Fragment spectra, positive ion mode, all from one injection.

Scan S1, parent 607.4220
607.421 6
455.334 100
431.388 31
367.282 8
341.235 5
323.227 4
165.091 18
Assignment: Ion formula C35H59O8+; adduct and structure open. Another ion of the same compound would help confirm this. Elutes at 3.2 min.

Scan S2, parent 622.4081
622.409 100 precursor
604.032 7
562.314 3
562.227 4
468.390 5
468.344 67 C23H51NO6P+ loss of C8H10O3
468.279 3
466.331 18 C23H49NO6P+ loss of C8H12O3
450.339 10
446.024 8
445.021 8
428.015 5
427.006 3
425.306 14
294.319 2
283.176 2
269.006 2
184.073 34 C5H15NO4P+
Assignment: Tentatively the lipid PC 23:1;O (C31H60NO9P, [M+H]+). Estimated probability 0.56. Elutes at 2.9 min.

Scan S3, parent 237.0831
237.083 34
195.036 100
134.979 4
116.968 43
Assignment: Probably not a sample metabolite as such: calcium adduct ion, CaC8H21O3S+. Estimated probability 0.93. Elutes at 3.1 min.

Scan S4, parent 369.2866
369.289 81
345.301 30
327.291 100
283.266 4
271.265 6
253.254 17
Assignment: Ranked ion formulas (unconfirmed): C19H37N4O3+, score 0.29. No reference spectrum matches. Elutes at 3.2 min.

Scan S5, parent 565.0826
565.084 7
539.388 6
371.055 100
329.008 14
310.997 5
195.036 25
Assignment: Ranked ion formulas (unconfirmed): C16H27N2O16P2+, score 0.12. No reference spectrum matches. Elutes at 2.9 min.

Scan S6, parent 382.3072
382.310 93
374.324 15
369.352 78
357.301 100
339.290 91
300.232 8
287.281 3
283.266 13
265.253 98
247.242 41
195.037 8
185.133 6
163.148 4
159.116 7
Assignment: Ranked ion formulas (unconfirmed): C21H40N3O3+, score 0.17. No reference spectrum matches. Elutes at 2.9 min.

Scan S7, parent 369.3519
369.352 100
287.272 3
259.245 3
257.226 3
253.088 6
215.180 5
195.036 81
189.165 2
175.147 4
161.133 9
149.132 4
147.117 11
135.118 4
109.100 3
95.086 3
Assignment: Ion formula probably C27H45+. Elutes at 2.9 min.

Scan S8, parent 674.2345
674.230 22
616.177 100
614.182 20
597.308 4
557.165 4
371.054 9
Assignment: No formula scored well. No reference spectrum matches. Elutes at 3.0 min.

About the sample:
Organism: Mus musculus
Study design: Agouti mouse dams were fed control, Mediterranean or western diets before and during pregnancy and lactation. Plasma lipidomics of offspring at about 10 months of age tests whether prenatal diet changes lipid composition and metabolic risk.
Sample: treatment: Mediterranean diet (maternal); material: plasma; time: 10.1 months of age; method: QTOF positive mode
Study: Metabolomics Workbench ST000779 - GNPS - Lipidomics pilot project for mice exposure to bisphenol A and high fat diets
Keywords: Metabolomics Workbench, ST000779, MS analysis
